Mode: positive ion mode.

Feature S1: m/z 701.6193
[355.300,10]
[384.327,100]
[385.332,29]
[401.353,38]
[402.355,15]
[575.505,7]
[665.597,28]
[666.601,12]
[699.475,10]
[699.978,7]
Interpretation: Tentative composition C44H81N2O4+. Likely class: Fatty Acyls. (p = 0.67). Retention 577 s.
Ranked candidates for C44H80N2O4 [M+H]+: CCCCCCC(O)CCCCCCCCCCC(=O)NCc1cccc(CNC(=O)CCCCCCCCCCC(O)CCCCCC)c1 (28%); CCCCCCC(O)CCCCCCCCCCC(=O)NCc1ccc(CNC(=O)CCCCCCCCCCC(O)CCCCCC)cc1 (17%); CCCCCCCC(O)CCCCCCCCCC(=O)NCc1cccc(CNC(=O)CCCCCCCCCC(O)CCCCCCC)c1 (3%); not listed (52%)
Peak formulas, by exact mass: 355.300: C25H39O+; 384.327: C26H42NO+; 401.353: C26H45N2O+; 575.505: C37H67O4+; 665.597: C44H77N2O2+

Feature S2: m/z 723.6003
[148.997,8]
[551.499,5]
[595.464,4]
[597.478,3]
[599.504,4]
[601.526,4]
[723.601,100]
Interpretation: Tentative composition C44H80N2NaO4+. Another ion of the same compound would help confirm this. Retention 577 s.

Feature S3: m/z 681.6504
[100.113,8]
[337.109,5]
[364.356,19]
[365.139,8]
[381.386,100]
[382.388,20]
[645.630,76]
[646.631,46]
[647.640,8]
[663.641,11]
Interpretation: [M+H]+ of C42H84N2O4; a weak lead is CCCCCCC(O)CCCCCCCCCCC(=O)NCCCCCCNC(=O)CCCCCCCCCCC(O)CCCCCC or something close to it. Likely class: Fatty Acyls. (p = 0.51). Retention 580 s.
Ranked candidates for C42H84N2O4 [M+H]+: CCCCCCC(O)CCCCCCCCCCC(=O)NCCCCCCNC(=O)CCCCCCCCCCC(O)CCCCCC (51%); CCCCCCCCC(O)CCCCCCCCC(=O)NCCCCCCNC(=O)CCCCCCCCC(O)CCCCCCCC (4%); not listed (45%)
Peak formulas, by exact mass: 364.356: C24H46NO+; 381.386: C24H49N2O+; 645.630: C42H81N2O2+; 663.641: C42H83N2O3+

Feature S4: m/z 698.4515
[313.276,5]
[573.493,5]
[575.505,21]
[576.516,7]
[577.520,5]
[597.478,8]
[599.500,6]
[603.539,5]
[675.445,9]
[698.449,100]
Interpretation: Not annotated. Retention 600 s.

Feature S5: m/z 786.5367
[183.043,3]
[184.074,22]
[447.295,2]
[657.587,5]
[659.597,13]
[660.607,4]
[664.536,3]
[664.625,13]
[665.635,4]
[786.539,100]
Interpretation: Tentative composition C44H78NNaO7P+. Another ion of the same compound would help confirm this. Retention 607 s.

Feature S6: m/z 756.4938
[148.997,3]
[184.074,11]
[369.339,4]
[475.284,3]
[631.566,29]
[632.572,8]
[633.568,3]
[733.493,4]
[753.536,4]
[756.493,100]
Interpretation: Tentative composition C44H71NO7P+. This scan alone may not settle the call. Retention 618 s.

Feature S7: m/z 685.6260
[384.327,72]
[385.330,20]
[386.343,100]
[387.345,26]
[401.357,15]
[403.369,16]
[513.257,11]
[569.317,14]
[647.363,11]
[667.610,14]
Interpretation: Tentative composition C44H81N2O3+. (p = 0.59). Retention 667 s.
Ranked candidates for C44H80N2O3 [M+H]+: CCCCCCCCCCCCCCCCCC(=O)NCc1cccc(CNC(=O)CCCCCCCCCCC(O)CCCCCC)c1 (26%); not listed (74%)
Peak formulas, by exact mass: 384.327: C26H42NO+; 386.343: C26H44NO+; 403.369: C26H47N2O+; 667.610: C44H79N2O2+

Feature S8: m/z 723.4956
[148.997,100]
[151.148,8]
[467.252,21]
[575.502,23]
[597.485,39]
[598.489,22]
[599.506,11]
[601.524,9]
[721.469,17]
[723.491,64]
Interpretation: [M+Na]+ of C39H73O8P; a weak lead is CCCCCC=CCC=CCCCCCCCC(=O)OCC(COP(=O)(O)OCC)OC(=O)CCCCCCCCCCCCCCC or something close to it. Likely class: Glycerophospholipids. (p = 0.52). Retention 685 s.
Ranked candidates for C39H73O8P [M+Na]+: 1-palmitoyl-2-linoleoyl-glycero-3-phosphoethanol, CCCCCC=CCC=CCCCCCCCC(=O)OC(COC(=O)CCCCCCCCCCCCCCC)COP(=O)(O)OCC (30%); CCCCCC=CCC=CCCCCCCCC(=O)OCC(COP(=O)(O)OCC)OC(=O)CCCCCCCCCCCCCCC (20%); CCCCCC=CCC=CCCCCCCCC(=O)OC(COC(=O)C(C)CCCCCCCCCCCCC)COP(=O)(O)OCC (4%); not listed (46%)
Peak formulas, by exact mass: 148.997: C2H7NaO4P+; 151.148: C11H19+; 467.252: C23H41NaO6P+; 598.489: C37H67NaO4+•; 723.491: precursor

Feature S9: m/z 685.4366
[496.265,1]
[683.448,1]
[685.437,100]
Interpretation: Tentative composition C42H63NaO4P+. Another ion of the same compound would help confirm this. Retention 710 s.

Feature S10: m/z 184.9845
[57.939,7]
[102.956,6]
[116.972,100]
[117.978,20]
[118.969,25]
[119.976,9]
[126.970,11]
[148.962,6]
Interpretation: Reads as inorganic or metal-containing ion. (p = 0.80). Retention 715 s.

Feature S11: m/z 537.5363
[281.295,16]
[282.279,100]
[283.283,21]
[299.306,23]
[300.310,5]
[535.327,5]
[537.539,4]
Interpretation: [M+H]+ of C34H68N2O2; a weak lead is N-[2-(hexadecanoylamino)ethyl]hexadecanamide, CCCCCCCCCCCCCCCC(=O)NCCNC(=O)CCCCCCCCCCCCCCC or something close to it. Likely class: Fatty Acyls. (p = 0.68). Retention 718 s.
Ranked candidates for C34H68N2O2 [M+H]+: N-[2-(hexadecanoylamino)ethyl]hexadecanamide, CCCCCCCCCCCCCCCC(=O)NCCNC(=O)CCCCCCCCCCCCCCC (68%); not listed (32%)
Peak formulas, by exact mass: 281.295: C18H37N2+; 282.279: C18H36NO+; 299.306: C18H39N2O+; 537.539: precursor

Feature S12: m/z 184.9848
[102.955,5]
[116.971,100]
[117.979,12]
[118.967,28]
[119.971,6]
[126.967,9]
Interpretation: Reads as inorganic or metal-containing ion. (p = 0.80). Retention 746 s.

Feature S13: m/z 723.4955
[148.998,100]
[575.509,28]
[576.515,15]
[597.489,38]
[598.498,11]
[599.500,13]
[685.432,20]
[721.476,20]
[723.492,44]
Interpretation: [M+Na]+ of C39H73O8P; a weak lead is CCCCCC=CCC=CCCCCCCCC(=O)OCC(COP(=O)(O)OCC)OC(=O)CCCCCCCCCCCCCCC or something close to it. Likely class: Glycerophospholipids. (p = 0.52). Retention 767 s.
Ranked candidates for C39H73O8P [M+Na]+: 1-palmitoyl-2-linoleoyl-glycero-3-phosphoethanol, CCCCCC=CCC=CCCCCCCCC(=O)OC(COC(=O)CCCCCCCCCCCCCCC)COP(=O)(O)OCC (30%); CCCCCC=CCC=CCCCCCCCC(=O)OCC(COP(=O)(O)OCC)OC(=O)CCCCCCCCCCCCCCC (20%); CCCCCC=CCC=CCCCCCCCC(=O)OC(COC(=O)C(C)CCCCCCCCCCCCC)COP(=O)(O)OCC (4%); not listed (46%)
Peak formulas, by exact mass: 148.998: C2H7NaO4P+; 576.515: C37H68O4+•; 599.500: C37H68NaO4+; 723.492: precursor

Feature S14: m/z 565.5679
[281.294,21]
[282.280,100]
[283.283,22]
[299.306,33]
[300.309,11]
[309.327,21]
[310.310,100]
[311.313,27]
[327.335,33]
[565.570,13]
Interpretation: [M+H]+ of C36H72N2O2; a weak lead is N-[2-(hexadecanoylamino)ethyl]octadecanamide, CCCCCCCCCCCCCCCCCC(=O)NCCNC(=O)CCCCCCCCCCCCCCC or something close to it. Likely class: Fatty Acyls. (p = 0.58). Retention 785 s.
Ranked candidates for C36H72N2O2 [M+H]+: N-[2-(hexadecanoylamino)ethyl]octadecanamide, CCCCCCCCCCCCCCCCCC(=O)NCCNC(=O)CCCCCCCCCCCCCCC (58%); not listed (42%)
Peak formulas, by exact mass: 281.294: C18H37N2+; 282.280: C18H36NO+; 299.306: C18H39N2O+; 309.327: C20H41N2+; 310.310: C20H40NO+; 327.335: C20H43N2O+; 565.570: precursor

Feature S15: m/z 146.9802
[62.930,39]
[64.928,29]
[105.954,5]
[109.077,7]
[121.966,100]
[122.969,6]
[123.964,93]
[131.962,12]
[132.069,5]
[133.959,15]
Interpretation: Reads as inorganic or metal-containing ion. (p = 0.80). Retention 788 s.

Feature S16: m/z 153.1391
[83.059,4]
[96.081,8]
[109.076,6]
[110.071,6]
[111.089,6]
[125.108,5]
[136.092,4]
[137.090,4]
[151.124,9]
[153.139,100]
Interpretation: Tentative composition C9H17N2+. This spectrum alone may not be enough to confirm it. Retention 789 s.

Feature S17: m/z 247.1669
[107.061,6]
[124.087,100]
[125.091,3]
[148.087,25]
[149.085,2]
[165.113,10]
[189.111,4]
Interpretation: Tentative composition C12H19N6+. (p = 0.74). Retention 790 s.
Peak formulas, by exact mass: 107.061: C6H7N2+; 124.087: C6H10N3+; 148.087: C8H10N3+; 165.113: C8H13N4+

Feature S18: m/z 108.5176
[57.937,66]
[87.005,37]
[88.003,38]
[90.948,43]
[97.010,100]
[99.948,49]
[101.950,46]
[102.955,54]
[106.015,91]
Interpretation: Reads as inorganic or metal-containing ion. This scan alone may not settle the call. (p = 0.78). Retention 792 s.

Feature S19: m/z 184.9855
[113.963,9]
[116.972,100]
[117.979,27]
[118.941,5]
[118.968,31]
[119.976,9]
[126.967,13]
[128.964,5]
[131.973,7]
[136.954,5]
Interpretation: Reads as inorganic or metal-containing ion. (p = 0.80). Retention 793 s.

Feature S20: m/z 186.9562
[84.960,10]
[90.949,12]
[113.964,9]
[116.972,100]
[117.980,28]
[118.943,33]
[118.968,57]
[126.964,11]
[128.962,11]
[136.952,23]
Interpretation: Reads as inorganic or metal-containing ion. (p = 0.80). Retention 800 s.

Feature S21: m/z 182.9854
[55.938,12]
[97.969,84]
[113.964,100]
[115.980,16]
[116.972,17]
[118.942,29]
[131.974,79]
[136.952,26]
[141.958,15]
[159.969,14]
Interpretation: Reads as inorganic or metal-containing ion. (p = 0.80). Retention 805 s.

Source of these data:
Acquired on: maXis
Study design: Global FoodOmics survey of metabolites in many fruits and vegetables, extracted with ethanol. Each run is a different food item, with no experimental treatment groups, plus blanks and a standard mix.
Method: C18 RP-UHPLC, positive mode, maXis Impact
Run type: blank
Study: GFOP - Food - Plate12 fruit vegetable
Tags: Global FoodOmics, food, fruit, vegetable, GFOP, metabolome
